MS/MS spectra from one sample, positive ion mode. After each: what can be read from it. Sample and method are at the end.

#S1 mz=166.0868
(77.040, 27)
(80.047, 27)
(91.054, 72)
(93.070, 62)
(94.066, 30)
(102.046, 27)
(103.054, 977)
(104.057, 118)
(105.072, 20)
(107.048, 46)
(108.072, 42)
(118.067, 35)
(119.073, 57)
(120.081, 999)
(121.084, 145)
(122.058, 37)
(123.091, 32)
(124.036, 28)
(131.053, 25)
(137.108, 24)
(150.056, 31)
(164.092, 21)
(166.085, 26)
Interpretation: [M+H]+ of C9H11NO2; best candidate, uncertain: Phenylalanine, NC(Cc1ccccc1)C(=O)O. Elutes at 35 s.
Chance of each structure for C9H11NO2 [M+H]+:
- Phenylalanine, NC(Cc1ccccc1)C(=O)O, p=0.65
- something else, p=0.35
Annotated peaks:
- 166.085 = C9H12NO2+ (precursor)
- 120.081 = C8H10N+ (CH2O2 lost)
- 107.048 = C7H7O+ (C2H5NO lost)
- 103.054 = C8H7+ (CH5NO2 lost)
- 93.070 = C7H9+ (C2H3NO2 lost)
- 91.054 = C7H7+ (C2H5NO2 lost)

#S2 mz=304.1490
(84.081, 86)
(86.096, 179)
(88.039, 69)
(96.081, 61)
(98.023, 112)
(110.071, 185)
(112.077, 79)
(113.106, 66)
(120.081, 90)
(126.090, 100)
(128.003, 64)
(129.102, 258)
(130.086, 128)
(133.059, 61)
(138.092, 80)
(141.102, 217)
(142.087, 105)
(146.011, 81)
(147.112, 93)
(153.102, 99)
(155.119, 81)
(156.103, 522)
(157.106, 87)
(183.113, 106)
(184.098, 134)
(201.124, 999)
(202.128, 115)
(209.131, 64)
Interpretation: Small ions: 153.102 C8H13N2O+, 147.112 C6H15N2O2+, 142.087 C7H12NO2+, 138.092 C8H12NO+, 120.081 C8H10N+, 113.106 C6H13N2+, 96.081 C6H10N+, 88.039 C3H6NO2+, 86.096 C5H12N+, 84.081 C5H10N+. Often a marker: 86.096 (leucine or isoleucine immonium); isomers are possible. Elutes at 36 s.

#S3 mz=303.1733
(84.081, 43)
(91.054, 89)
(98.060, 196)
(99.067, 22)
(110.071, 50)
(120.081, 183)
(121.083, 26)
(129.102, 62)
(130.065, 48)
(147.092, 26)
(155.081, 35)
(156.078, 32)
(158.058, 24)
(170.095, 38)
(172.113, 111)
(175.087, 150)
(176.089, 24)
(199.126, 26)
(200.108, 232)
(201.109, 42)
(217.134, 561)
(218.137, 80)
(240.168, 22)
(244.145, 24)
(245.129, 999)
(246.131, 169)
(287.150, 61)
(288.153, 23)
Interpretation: Small ions: 91.054 C7H7+. Elutes at 48 s.

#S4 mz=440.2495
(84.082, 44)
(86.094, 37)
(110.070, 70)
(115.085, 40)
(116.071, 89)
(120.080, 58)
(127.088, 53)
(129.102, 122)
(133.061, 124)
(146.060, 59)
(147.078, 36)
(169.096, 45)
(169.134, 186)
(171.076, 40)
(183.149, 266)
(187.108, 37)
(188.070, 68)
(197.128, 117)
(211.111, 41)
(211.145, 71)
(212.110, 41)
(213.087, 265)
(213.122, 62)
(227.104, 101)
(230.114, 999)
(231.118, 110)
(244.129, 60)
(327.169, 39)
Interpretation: Small ions: 120.080 C8H10N+, 116.071 C5H10NO2+, 110.070 C5H8N3+. Elutes at 55 s.

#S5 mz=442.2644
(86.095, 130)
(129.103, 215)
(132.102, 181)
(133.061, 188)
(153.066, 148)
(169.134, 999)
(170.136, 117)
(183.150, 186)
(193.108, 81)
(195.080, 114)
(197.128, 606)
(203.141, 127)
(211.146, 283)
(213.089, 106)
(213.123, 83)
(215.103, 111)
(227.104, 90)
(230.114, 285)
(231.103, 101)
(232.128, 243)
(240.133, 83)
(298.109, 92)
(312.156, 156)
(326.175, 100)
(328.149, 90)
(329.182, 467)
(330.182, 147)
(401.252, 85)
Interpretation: Likely formula C20H35N5O6 ([M+H]+, ion C20H36N5O6+). Elutes at 72 s.
Annotated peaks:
- 330.182 = C18H24N3O3+
- 329.182 = C14H25N4O5+
- 328.149 = C14H22N3O6+
- 326.175 = C18H22N4O2+•
- 240.133 = C11H18N3O3+
- 232.128 = C9H18N3O4+
- 231.103 = C14H15O3+
- 230.114 = C9H16N3O4+
- 215.103 = C9H15N2O4+
- 213.123 = C10H17N2O3+
- 213.089 = C12H11N3O+•
- 203.141 = C12H17N3+•
- 197.128 = C10H17N2O2+
- 195.080 = C14H11O+
- 183.150 = C10H19N2O+
- 169.134 = C9H17N2O+
- 153.066 = C7H9N2O2+
- 133.061 = C4H9N2O3+
- 132.102 = C6H14NO2+
- 129.103 = C6H13N2O+
- 86.095 = C5H12N+

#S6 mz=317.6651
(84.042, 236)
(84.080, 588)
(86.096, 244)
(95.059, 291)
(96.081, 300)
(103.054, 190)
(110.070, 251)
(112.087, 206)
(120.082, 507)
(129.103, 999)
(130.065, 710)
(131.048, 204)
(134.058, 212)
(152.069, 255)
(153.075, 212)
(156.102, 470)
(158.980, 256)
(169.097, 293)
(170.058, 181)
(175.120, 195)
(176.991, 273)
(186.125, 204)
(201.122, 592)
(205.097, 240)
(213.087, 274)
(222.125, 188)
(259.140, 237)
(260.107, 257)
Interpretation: Small ions: 110.070 C5H8N3+, 103.054 C8H7+, 96.081 C6H10N+, 86.096 C5H12N+, 84.080 C5H10N+. Often a marker: 110.070 (histidine immonium), 86.096 (leucine or isoleucine immonium), 84.080 (lysine or pipecolate immonium); isomers are possible. Elutes at 74 s.

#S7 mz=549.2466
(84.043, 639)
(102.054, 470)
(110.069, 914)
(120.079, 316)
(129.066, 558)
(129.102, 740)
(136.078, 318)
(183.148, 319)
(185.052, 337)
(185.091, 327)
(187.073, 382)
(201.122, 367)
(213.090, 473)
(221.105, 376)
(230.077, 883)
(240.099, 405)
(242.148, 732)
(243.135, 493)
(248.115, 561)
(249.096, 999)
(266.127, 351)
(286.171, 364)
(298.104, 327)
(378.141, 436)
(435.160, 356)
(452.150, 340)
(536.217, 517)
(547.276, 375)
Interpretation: Small ions: 129.066 C5H9N2O2+. Elutes at 79 s.

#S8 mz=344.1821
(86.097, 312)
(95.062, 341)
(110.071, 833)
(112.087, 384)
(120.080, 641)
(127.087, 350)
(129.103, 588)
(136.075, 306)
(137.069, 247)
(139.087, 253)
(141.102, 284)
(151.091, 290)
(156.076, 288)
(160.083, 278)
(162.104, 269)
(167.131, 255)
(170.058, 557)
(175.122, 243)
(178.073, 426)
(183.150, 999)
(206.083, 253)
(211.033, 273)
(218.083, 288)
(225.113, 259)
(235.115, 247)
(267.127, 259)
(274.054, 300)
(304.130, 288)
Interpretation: Candidate ion formulas, none certain: C15H26N3O6+ 0.18. Precursor loses C8H13NO5 to 141.102. Small ions: 156.076 C6H10N3O2+, 129.103 C6H13N2O+, 127.087 C6H11N2O+, 120.080 C8H10N+, 86.097 C5H12N+. Often a marker: 120.080 (phenylalanine immonium), 86.097 (leucine or isoleucine immonium); isomers are possible. Elutes at 80 s.

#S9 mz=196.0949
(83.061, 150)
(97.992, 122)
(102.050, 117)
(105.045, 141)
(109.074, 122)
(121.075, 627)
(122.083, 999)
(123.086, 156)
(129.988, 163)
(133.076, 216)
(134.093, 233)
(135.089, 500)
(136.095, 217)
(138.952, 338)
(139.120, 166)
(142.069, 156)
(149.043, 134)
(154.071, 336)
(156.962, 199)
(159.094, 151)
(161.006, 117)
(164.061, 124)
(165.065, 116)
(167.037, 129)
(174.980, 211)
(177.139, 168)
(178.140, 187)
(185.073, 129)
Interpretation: Small ions: 121.075 C7H9N2+. Elutes at 85 s.

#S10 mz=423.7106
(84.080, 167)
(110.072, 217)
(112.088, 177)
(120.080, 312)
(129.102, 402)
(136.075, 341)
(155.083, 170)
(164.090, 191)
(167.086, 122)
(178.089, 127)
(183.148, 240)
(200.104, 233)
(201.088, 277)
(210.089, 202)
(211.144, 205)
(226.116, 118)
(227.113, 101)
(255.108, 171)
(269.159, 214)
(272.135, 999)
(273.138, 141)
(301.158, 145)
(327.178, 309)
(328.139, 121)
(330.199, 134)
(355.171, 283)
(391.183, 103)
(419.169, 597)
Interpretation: Small ions: 120.080 C8H10N+. Often a marker: 120.080 (phenylalanine immonium); isomers are possible. Elutes at 88 s.

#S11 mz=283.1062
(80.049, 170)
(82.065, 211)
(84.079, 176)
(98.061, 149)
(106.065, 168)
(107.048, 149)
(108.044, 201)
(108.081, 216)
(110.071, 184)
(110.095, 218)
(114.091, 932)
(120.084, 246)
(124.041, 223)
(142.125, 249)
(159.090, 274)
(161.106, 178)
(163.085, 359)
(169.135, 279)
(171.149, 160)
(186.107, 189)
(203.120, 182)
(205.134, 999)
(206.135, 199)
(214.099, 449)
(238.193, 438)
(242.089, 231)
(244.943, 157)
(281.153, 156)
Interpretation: Ion formula probably C14H16N2NaO3+. Another ion of the same compound would help confirm this. Elutes at 91 s.

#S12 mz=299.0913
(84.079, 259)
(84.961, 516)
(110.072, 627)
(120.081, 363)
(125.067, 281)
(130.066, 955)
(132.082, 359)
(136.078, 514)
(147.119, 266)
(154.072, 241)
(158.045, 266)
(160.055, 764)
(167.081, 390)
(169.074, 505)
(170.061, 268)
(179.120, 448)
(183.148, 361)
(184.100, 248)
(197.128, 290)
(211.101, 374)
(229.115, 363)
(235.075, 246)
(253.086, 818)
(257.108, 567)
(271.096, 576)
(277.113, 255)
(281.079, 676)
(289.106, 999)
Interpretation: Precursor loses CO to 271.096, CH2O2 to 253.086, CH2O2 + H2O to 235.075. Small ions: 130.066 C9H8N+, 120.081 C8H10N+. Often a marker: 130.066 (indole methylene), 120.081 (phenylalanine immonium); isomers are possible. Elutes at 99 s.

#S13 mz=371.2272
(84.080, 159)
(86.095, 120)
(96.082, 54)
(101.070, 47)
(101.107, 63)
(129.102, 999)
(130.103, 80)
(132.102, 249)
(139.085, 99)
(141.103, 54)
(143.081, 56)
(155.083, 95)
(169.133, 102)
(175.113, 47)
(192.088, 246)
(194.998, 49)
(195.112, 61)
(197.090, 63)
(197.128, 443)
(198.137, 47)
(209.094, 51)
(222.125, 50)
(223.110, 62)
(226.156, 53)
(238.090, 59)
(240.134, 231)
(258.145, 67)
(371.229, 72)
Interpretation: Ion formula probably C17H31N4O5+. The call may need more than this one scan. Elutes at 101 s.
Annotated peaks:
- 371.229 = C17H31N4O5+ (precursor)
- 258.145 = C11H20N3O4+
- 240.134 = C11H18N3O3+
- 197.128 = C10H17N2O2+
- 195.112 = C10H15N2O2+
- 192.088 = C10H12N2O2+•
- 169.133 = C9H17N2O+
- 143.081 = C6H11N2O2+
- 141.103 = C7H13N2O+
- 132.102 = C6H14NO2+
- 129.102 = C6H13N2O+
- 101.107 = C5H13N2+
- 101.070 = C4H9N2O+
- 84.080 = C5H10N+

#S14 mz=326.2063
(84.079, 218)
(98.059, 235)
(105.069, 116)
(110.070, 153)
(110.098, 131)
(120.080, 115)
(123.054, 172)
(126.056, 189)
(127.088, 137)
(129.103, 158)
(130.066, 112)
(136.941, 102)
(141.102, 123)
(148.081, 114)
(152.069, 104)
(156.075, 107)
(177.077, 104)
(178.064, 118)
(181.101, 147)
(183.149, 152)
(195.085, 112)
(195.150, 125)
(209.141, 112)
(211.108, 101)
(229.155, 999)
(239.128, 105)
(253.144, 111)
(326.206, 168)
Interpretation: Likely formula C16H27N3O4 ([M+H]+, ion C16H28N3O4+). This scan alone may not settle the call. Elutes at 102 s.
Chance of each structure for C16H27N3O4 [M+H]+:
- Pro-Pro-Ile, CCC(C)C(NC(=O)C1CCCN1C(=O)C1CCCN1)C(=O)O, p=0.14
- Pro-Pro-Leu, CC(C)CC(NC(=O)C1CCCN1C(=O)C1CCCN1)C(=O)O, p=0.13
- CC(C)C(NC(=O)C1CCN(C(=O)C2CCCN2)CC1)C(=O)O, p=0.05
- something else, p=0.68
Annotated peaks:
- 326.206 = C16H28N3O4+ (precursor)
- 253.144 = C14H21O4+ (C2H7N3 lost)
- 239.128 = C13H19O4+ (C3H9N3 lost)
- 229.155 = C11H21N2O3+ (C5H7NO lost)
- 211.108 = C10H15N2O3+
- 209.141 = C12H19NO2+•
- 195.150 = C11H19N2O+
- 183.149 = C10H19N2O+
- 181.101 = C14H13+
- 178.064 = C13H8N+
- 141.102 = C7H13N2O+
- 130.066 = C9H8N+
- 129.103 = C6H13N2O+
- 126.056 = C6H8NO2+
- 120.080 = C8H10N+
- 105.069 = C8H9+
- 98.059 = C5H8NO+

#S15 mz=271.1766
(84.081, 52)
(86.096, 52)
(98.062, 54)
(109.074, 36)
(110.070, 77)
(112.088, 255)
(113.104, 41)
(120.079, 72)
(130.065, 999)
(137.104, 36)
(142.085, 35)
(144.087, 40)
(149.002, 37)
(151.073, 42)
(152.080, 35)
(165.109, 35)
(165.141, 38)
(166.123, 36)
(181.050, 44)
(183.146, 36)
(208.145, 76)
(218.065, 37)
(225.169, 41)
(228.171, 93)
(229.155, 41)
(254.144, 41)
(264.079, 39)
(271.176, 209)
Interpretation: Candidate ion formulas, none certain: C12H23N4O3+ 0.65. The first would be C12H22N4O3 as [M+H]+. If C12H23N4O3+: fragments: 229.155 C11H21N2O3+, 228.171 C11H22N3O2+, 208.145 C11H18N3O+, 130.065 C9H8N+, 110.070 C5H8N3+, 86.096 C5H12N+, 84.081 C5H10N+. Elutes at 103 s.

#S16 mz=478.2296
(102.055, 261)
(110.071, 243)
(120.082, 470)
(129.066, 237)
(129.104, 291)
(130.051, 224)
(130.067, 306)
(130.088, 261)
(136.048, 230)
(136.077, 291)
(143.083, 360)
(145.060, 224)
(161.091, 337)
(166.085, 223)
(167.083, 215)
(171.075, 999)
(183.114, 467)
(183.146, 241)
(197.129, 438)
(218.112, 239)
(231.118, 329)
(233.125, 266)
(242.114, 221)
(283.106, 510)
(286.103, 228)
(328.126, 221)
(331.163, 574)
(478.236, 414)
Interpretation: Small ions: 161.091 C6H13N2O3+, 145.060 C5H9N2O3+, 130.051 C5H8NO3+, 110.071 C5H8N3+, 102.055 C4H8NO2+. Often a marker: 110.071 (histidine immonium); isomers are possible. Elutes at 106 s.

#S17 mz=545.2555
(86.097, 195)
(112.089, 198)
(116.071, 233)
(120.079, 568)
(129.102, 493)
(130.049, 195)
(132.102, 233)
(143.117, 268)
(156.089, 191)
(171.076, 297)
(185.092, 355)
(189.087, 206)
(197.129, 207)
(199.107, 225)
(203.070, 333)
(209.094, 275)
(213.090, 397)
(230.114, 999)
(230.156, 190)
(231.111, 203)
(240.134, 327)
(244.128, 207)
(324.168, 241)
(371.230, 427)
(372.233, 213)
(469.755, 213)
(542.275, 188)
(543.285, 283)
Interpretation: Small ions: 171.076 C7H11N2O3+, 130.049 C5H8NO3+, 116.071 C5H10NO2+, 86.097 C5H12N+. Often a marker: 86.097 (leucine or isoleucine immonium); isomers are possible. Elutes at 106 s.

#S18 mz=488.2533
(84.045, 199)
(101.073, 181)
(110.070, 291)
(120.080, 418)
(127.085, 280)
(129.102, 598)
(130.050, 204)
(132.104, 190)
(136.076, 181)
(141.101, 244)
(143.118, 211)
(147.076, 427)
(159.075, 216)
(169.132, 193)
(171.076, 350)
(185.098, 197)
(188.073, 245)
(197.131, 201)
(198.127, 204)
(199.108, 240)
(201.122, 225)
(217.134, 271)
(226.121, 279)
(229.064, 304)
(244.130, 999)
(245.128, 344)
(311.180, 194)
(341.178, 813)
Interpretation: Small ions: 159.075 C6H11N2O3+, 147.076 C5H11N2O3+, 136.076 C8H10NO+, 130.050 C5H8NO3+, 120.080 C8H10N+, 84.045 C4H6NO+. Often a marker: 136.076 (tyrosine immonium), 120.080 (phenylalanine immonium), 84.045 (glutamate or glutamine fragment); isomers are possible. Elutes at 107 s.

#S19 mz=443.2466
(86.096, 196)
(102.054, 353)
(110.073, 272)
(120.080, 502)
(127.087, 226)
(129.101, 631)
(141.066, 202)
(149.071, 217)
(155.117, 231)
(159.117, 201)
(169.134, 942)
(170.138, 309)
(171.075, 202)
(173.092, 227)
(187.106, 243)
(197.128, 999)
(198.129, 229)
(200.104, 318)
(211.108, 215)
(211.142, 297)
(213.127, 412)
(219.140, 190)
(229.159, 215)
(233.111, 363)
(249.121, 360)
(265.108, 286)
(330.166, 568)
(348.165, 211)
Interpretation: Small ions: 169.134 C9H17N2O+, 159.117 C12H15+, 141.066 C6H9N2O2+, 127.087 C6H11N2O+, 120.080 C8H10N+, 86.096 C5H12N+. Often a marker: 120.080 (phenylalanine immonium), 86.096 (leucine or isoleucine immonium); isomers are possible. Elutes at 109 s.

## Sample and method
The study covers: Staphylococcus aureus, Staphylococcus haemolyticus, Acinetobacter pittii, Pantoea conspicua
MS platform: maXis
Material: bacterial isolate extract
Extract: 50% methanol
Method: C18 reversed phase, positive mode, maXis Impact
Title: Metabolome vs Metagenome Project
Tags: Bacteria, ISS
